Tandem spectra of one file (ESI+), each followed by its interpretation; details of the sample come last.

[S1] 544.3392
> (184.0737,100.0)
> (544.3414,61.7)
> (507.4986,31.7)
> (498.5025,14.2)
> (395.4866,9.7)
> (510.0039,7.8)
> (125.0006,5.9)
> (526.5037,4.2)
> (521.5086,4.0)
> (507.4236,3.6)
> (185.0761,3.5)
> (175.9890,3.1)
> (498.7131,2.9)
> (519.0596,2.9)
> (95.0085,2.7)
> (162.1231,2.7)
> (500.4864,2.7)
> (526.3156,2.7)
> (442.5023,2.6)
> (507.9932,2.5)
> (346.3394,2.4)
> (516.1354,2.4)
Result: C28H51NO7P+; most likely C28H50NO7P as [M+H]+. No structure assigned. RT 3.8 min.
Peaks:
544.3414: precursor
184.0737: C5H15NO4P+
125.0006: C2H6O4P+

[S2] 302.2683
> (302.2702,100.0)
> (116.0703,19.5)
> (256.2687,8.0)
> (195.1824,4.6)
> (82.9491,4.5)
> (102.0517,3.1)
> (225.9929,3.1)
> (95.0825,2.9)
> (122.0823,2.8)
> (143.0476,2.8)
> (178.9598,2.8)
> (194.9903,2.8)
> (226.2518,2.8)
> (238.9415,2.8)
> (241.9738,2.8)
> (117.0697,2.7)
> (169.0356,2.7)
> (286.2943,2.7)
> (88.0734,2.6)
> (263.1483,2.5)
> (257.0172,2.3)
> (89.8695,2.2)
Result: Ion formula probably C17H36NO3+. RT 3.2 min.

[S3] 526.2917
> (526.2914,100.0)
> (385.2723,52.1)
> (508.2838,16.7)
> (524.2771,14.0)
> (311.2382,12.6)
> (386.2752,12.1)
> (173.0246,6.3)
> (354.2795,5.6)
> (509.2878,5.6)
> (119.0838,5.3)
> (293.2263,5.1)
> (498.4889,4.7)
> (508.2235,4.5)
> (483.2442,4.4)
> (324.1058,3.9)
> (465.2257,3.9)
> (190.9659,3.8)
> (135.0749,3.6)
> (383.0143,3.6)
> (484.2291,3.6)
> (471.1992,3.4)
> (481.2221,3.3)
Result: Ion formula probably C27H45NO7P+. RT 3.8 min.

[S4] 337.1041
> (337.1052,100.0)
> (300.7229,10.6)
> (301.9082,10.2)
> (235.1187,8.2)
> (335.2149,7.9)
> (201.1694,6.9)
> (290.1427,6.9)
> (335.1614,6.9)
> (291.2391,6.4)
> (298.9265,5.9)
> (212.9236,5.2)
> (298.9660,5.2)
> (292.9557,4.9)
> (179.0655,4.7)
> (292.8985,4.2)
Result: The ion is C18H18NaO5+. This ion alone may not settle the call. RT 3.6 min.

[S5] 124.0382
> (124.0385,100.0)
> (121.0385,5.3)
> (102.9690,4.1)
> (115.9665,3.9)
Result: Ion formula probably C6H6NO2+. A better scan would help confirm this. RT 3.6 min.

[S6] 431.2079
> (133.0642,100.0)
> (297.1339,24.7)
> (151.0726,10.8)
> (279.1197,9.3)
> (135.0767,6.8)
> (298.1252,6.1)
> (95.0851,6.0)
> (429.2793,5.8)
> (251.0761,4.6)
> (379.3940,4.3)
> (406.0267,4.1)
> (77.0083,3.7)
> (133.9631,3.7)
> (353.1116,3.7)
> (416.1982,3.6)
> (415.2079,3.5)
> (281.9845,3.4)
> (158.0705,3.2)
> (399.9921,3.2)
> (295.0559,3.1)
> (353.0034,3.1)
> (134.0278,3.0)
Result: Ion formula probably C24H31O7+. A better scan would help confirm this. RT 3.3 min.
Peaks:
297.1339: C15H21O6+
133.0642: C9H9O+
95.0851: C7H11+

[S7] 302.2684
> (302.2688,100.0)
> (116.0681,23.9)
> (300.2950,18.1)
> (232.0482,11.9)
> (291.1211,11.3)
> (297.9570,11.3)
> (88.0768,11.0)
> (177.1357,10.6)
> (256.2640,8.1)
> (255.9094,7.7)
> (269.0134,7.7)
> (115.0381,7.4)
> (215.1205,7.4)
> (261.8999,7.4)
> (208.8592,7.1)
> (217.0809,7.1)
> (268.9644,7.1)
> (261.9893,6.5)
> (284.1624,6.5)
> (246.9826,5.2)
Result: Ion formula probably C17H36NO3+. A better scan would help confirm this. RT 3.3 min.

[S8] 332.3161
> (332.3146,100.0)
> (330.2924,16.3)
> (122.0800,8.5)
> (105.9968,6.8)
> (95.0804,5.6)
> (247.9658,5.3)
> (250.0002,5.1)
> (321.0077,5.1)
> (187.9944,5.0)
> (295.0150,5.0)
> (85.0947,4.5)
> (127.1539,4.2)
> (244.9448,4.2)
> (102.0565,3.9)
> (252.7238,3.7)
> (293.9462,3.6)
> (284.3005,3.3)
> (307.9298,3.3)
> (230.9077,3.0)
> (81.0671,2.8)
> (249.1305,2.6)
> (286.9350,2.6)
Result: Ion formula probably C19H42NO3+. A better scan would help confirm this. RT 3.6 min.

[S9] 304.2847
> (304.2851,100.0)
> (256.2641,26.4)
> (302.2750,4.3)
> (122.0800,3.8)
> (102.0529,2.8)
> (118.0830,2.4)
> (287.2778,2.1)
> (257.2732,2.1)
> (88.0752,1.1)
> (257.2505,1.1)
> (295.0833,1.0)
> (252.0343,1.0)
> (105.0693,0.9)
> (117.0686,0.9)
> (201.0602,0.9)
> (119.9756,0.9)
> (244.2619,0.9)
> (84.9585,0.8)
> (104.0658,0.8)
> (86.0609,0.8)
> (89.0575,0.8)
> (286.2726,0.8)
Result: Ion formula probably C17H38NO3+. RT 3.1 min.
Peaks:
304.2851: precursor
256.2641: C16H34NO+ (CH4O2 lost)
122.0800: C4H12NO3+
88.0752: C4H10NO+

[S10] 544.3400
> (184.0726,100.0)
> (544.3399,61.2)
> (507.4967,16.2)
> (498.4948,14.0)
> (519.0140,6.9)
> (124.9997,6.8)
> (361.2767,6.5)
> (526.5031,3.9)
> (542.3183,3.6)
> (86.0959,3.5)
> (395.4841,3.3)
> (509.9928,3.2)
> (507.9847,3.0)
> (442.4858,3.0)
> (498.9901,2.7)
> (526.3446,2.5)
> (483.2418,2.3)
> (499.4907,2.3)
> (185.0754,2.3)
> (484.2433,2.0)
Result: C28H51NO7P+; most likely C28H50NO7P as [M+H]+. No structure assigned. RT 3.8 min.
Peaks:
544.3399: precursor
184.0726: C5H15NO4P+
124.9997: C2H6O4P+

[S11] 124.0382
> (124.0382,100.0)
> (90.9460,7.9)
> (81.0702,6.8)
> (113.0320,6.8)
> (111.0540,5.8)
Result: Ion formula probably C6H6NO2+. A better scan would help confirm this. RT 3.7 min.

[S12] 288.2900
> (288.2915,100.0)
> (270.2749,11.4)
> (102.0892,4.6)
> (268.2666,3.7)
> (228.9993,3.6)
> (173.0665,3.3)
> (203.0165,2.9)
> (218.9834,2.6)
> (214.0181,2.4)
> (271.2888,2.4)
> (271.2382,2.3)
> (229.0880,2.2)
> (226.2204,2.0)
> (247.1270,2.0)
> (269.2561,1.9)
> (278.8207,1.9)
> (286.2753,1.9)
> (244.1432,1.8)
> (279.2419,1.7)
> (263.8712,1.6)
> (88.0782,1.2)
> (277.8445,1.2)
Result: Ion formula probably C17H38NO2+. RT 3.1 min.

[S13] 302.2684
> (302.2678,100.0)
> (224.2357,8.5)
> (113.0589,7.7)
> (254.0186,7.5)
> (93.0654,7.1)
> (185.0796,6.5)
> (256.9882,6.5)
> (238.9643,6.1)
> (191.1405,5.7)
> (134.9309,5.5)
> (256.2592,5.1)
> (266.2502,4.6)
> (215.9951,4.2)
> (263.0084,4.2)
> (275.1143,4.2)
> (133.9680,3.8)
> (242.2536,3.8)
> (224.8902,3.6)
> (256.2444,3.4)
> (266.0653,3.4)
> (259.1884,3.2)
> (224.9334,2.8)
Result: Ion formula probably C17H36NO3+. A better scan would help confirm this. RT 3.3 min.

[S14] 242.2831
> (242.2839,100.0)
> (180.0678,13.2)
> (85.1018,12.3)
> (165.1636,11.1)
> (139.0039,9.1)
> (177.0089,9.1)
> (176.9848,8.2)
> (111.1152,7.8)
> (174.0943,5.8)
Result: Ion formula probably C16H36N+. RT 3.4 min.

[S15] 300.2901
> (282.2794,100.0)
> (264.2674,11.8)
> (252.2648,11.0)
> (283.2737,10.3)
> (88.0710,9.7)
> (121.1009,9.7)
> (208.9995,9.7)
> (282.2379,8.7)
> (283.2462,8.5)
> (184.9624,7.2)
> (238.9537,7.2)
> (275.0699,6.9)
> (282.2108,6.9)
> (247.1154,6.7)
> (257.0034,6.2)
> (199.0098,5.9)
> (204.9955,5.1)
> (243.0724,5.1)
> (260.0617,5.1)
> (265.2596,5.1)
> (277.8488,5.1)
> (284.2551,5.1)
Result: C18H38NO2+; most likely C18H37NO2 as [M+H]+. No structure assigned. RT 3.6 min.
Peaks:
282.2794: C18H36NO+ (H2O lost)
264.2674: C18H34N+ (2 H2O lost)
121.1009: C9H13+

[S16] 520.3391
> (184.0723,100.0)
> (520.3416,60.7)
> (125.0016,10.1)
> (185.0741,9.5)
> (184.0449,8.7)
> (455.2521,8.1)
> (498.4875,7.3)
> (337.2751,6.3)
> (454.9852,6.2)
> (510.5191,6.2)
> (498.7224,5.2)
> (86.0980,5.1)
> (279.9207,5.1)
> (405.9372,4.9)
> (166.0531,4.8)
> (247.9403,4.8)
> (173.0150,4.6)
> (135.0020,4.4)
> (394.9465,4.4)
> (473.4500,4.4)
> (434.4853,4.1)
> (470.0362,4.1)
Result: A weak lead: LPC 18:2, C26H50NO7P, [M+H]+. RT 3.8 min.
Peaks:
520.3416: precursor
337.2751: C21H37O3+
184.0723: C5H15NO4P+

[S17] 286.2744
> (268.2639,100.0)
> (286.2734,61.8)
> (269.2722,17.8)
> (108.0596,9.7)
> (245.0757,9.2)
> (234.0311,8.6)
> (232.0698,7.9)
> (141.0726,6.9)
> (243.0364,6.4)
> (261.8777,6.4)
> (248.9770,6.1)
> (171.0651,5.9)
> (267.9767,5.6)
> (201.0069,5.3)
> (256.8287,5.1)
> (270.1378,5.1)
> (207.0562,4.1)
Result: C17H36NO2+; most likely C17H35NO2 as [M+H]+. No structure assigned. RT 3.2 min.
Chance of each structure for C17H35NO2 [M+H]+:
3-dehydro-15-methylhexadecasphinganine, CC(C)CCCCCCCCCCCC(=O)C(N)CO, p=0.13
something else, p=0.87
Peaks:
286.2734: precursor
268.2639: C17H34NO+ (H2O lost)

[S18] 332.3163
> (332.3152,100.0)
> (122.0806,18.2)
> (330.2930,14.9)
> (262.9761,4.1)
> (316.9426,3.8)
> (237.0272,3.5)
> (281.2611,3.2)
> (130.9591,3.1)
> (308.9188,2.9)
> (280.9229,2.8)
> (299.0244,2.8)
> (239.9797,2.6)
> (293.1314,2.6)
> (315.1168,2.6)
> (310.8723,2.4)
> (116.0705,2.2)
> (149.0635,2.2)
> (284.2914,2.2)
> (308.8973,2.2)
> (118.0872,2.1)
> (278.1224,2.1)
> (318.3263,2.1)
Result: Ion formula probably C19H42NO3+. A better scan would help confirm this. RT 3.6 min.

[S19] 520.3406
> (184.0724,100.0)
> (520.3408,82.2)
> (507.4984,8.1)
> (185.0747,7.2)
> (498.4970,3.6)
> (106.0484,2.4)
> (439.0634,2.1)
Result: A weak lead: LPC 18:2, C26H50NO7P, [M+H]+. RT 3.7 min.
Peaks:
520.3408: precursor
184.0724: C5H15NO4P+

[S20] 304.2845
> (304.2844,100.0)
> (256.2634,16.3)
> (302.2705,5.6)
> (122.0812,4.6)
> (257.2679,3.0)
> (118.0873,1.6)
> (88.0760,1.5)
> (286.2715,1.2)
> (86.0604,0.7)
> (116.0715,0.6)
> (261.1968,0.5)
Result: Tentatively N,N-bis(2-hydroxyethyl)tridecan-1-amine oxide, CCCCCCCCCCCCC[N+]([O-])(CCO)CCO or a related isomer (C17H37NO3, [M+H]+). RT 3.2 min.
Chance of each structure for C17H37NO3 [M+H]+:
N,N-bis(2-hydroxyethyl)tridecan-1-amine oxide, CCCCCCCCCCCCC[N+]([O-])(CCO)CCO, p=0.39
something else, p=0.61
Peaks:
304.2844: precursor
256.2634: C16H34NO+ (CH4O2 lost)
122.0812: C4H12NO3+
118.0873: C5H12NO2+
88.0760: C4H10NO+
86.0604: C4H8NO+

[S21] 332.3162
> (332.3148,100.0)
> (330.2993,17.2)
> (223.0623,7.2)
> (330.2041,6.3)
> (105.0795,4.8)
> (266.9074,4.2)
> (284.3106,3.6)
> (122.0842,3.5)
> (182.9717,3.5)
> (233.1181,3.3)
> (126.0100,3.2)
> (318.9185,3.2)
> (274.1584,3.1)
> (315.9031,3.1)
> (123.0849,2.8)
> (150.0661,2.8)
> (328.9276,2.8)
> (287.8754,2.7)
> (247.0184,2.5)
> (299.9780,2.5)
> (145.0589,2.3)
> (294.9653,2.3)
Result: Ion formula probably C19H42NO3+. RT 3.7 min.

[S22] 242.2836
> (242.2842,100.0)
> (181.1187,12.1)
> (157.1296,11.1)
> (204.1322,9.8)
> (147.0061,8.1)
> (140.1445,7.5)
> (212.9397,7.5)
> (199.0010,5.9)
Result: Ion formula probably C16H36N+. RT 3.2 min.

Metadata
Species: Mus musculus
Mass spectrometer: Bruker impact HD (Q-TOF)
Study design: Metabolomics of maternal and fetal tissues and biofluids in a mouse maternal immune stimulation (MIA) model at embryonic day 17.5. Dams were injected with saline or poly(I:C), and many organs were sampled to study the fetomaternal metabolome and the microbiome's role.
Preparation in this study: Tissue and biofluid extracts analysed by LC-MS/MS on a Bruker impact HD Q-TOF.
Sample metadata: treatment: poly(I:C) (maternal immune stimulation); time: embryonic day 17.5
Title: Maternal and fetal metabolites during MIA (mouse) E17.5
